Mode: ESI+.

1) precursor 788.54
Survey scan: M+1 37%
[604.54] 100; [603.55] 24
Ion formula probably C42H79NO10P+. Estimated probability 0.81. Eluted at 89.7 min. Collision energy 35.

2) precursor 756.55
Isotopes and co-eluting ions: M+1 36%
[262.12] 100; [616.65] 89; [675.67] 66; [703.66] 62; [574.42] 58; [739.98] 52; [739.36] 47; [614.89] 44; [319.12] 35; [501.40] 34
Ion formula probably C42H79NO8P+. This scan alone may not settle the call. Eluted at 89.9 min. Collision energy 35.

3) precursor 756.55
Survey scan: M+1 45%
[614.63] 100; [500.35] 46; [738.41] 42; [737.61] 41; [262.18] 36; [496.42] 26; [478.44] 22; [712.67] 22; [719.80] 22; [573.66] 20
Ion formula probably C42H79NO8P+. This scan alone may not settle the call. Eluted at 87.4 min. Collision energy 35.

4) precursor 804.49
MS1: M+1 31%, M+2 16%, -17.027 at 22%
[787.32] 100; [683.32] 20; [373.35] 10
Ion formula probably C43H76KNO8P+. Another ion of the same compound would help confirm this. Eluted at 89.6 min. Collision energy 35.

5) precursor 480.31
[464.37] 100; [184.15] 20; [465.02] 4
Ion formula probably C23H47NO7P+. This scan alone may not settle the call. The spectrum may be mixed. Eluted at 88.2 min. Collision energy 35.

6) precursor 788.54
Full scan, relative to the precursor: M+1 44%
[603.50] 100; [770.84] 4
Ion formula probably C42H79NO10P+. This scan alone may not settle the call. Estimated probability 0.84. Eluted at 89.4 min. Collision energy 35.

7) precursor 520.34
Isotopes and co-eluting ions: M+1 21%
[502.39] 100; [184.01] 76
Ion formula probably C26H51NO7P+. This scan alone may not settle the call. Eluted at 87.2 min. Collision energy 35.

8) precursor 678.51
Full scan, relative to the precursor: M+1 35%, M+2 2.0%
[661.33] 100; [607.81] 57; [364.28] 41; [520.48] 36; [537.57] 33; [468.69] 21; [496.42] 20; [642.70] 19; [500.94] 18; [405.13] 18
Ion formula probably C36H73NO8P+. This scan alone may not settle the call. Eluted at 89.6 min. Collision energy 35.

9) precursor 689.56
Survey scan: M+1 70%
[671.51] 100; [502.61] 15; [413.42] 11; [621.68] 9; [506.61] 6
Likely inorganic or metal-containing ion. Estimated probability 0.65. Eluted at 87.9 min. Collision energy 35.

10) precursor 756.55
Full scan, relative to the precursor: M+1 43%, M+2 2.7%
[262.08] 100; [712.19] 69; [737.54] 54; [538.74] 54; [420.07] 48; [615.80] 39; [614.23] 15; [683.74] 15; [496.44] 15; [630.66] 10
Ion formula probably C42H79NO8P+. This scan alone may not settle the call. Eluted at 87.4 min. Collision energy 35.

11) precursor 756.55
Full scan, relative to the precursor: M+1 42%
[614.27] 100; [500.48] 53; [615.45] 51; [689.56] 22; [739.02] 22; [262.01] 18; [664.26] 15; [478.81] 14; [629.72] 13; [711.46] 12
Ion formula probably C42H79NO8P+. This scan alone may not settle the call. Eluted at 90.0 min. Collision energy 35.

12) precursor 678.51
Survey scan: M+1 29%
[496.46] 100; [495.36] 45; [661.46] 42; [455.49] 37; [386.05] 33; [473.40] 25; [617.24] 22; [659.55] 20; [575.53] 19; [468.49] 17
Ion formula probably C36H73NO8P+. This scan alone may not settle the call. Eluted at 89.2 min. Collision energy 35.

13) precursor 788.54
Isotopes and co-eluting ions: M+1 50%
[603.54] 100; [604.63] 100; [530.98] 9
Ion formula probably C42H79NO10P+. Estimated probability 0.69. Eluted at 87.1 min. Collision energy 35.

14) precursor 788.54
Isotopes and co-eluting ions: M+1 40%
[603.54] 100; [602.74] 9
Ion formula probably C42H79NO10P+. Estimated probability 0.65. Eluted at 89.9 min. Collision energy 35.

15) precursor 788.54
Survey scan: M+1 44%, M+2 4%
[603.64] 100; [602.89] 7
Ion formula probably C42H79NO10P+. Eluted at 89.4 min. Collision energy 35.

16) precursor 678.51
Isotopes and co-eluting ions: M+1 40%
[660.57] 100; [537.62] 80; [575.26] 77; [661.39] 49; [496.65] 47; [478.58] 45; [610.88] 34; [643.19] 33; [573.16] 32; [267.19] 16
Ion formula probably C36H73NO8P+. Eluted at 89.6 min. Collision energy 35.

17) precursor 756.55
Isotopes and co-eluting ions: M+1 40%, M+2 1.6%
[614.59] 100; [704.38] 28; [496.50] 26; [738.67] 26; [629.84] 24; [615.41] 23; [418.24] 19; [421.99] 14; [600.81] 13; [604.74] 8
Ion formula probably C42H79NO8P+. This scan alone may not settle the call. Estimated probability 0.73. Eluted at 90.0 min. Collision energy 35.

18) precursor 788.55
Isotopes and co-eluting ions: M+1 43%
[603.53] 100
Ion formula probably C42H79NO10P+. Estimated probability 0.81. Eluted at 87.8 min. Collision energy 35.

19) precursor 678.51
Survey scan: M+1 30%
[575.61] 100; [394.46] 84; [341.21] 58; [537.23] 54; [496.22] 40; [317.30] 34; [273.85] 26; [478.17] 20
Ion formula probably C36H73NO8P+. Eluted at 89.1 min. Collision energy 35.

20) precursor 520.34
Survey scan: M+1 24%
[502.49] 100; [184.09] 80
Ion formula probably C26H51NO7P+. This scan alone may not settle the call. Eluted at 87.2 min. Collision energy 35.

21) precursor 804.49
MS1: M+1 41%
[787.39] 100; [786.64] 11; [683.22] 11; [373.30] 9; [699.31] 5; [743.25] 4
Ion formula probably C43H76KNO8P+. Another ion of the same compound would help confirm this. Eluted at 89.7 min. Collision energy 35.

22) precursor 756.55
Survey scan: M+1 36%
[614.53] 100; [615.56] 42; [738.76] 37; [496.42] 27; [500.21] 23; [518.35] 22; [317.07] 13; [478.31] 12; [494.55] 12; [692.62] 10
Ion formula probably C42H79NO8P+. Eluted at 89.9 min. Collision energy 35.

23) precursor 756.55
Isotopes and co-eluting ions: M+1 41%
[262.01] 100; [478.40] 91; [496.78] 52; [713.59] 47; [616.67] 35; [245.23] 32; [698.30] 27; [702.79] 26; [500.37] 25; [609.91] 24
Ion formula probably C42H79NO8P+. This scan alone may not settle the call. Eluted at 87.6 min. Collision energy 35.

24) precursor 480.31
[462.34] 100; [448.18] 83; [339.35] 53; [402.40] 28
Ion formula probably C23H47NO7P+. This scan alone may not settle the call. The spectrum may be mixed. Eluted at 88.3 min. Collision energy 35.

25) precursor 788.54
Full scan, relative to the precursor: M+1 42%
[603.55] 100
Ion formula probably C42H79NO10P+. Estimated probability 0.65. Eluted at 87.7 min. Collision energy 35.

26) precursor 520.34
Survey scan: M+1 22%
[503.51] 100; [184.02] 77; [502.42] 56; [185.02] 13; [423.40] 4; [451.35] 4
Ion formula probably C26H51NO7P+. This scan alone may not settle the call. Eluted at 87.3 min. Collision energy 35.

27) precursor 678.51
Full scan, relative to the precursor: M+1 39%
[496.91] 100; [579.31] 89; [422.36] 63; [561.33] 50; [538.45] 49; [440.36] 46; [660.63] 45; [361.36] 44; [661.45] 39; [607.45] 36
Ion formula probably C36H73NO8P+. Eluted at 87.5 min. Collision energy 35.

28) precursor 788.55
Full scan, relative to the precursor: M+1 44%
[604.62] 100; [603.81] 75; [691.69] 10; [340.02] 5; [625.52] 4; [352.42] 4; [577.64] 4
Ion formula probably C42H79NO10P+. This scan alone may not settle the call. Eluted at 89.3 min. Collision energy 35.

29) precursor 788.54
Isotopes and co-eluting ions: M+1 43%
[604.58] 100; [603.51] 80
Ion formula probably C42H79NO10P+. This scan alone may not settle the call. Eluted at 89.7 min. Collision energy 35.

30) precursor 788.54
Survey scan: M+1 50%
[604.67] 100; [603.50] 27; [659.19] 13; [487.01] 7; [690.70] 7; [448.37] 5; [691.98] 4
Ion formula probably C42H79NO10P+. Eluted at 89.3 min. Collision energy 35.

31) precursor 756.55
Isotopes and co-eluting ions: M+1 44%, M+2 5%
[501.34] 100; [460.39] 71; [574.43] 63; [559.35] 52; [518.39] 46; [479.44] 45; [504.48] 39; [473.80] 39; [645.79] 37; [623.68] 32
Ion formula probably C42H79NO8P+. This scan alone may not settle the call. Eluted at 87.5 min. Collision energy 35.

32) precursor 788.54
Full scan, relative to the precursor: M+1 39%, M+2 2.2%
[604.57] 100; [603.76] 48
C42H79NO10P+; most likely C42H78NO10P as [M+H]+. No structure assigned. This scan alone may not settle the call. Estimated probability 0.75. Eluted at 89.7 min. Collision energy 35.

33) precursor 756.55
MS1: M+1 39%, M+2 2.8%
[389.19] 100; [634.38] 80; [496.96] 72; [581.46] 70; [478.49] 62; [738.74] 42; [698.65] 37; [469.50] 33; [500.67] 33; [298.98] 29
Ion formula probably C42H79NO8P+. This scan alone may not settle the call. Eluted at 89.9 min. Collision energy 35.

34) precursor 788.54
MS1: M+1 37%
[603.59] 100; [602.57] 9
C42H79NO10P+; most likely C42H78NO10P as [M+H]+. No structure assigned. This scan alone may not settle the call. Estimated probability 0.70. Eluted at 89.8 min. Collision energy 35.

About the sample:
Listed for the study as a whole: food metagenome, blank sample
MS platform: LTQ-FT (Thermo Fisher Scientific)
This injection: food: Bread; organism: food metagenome
Title: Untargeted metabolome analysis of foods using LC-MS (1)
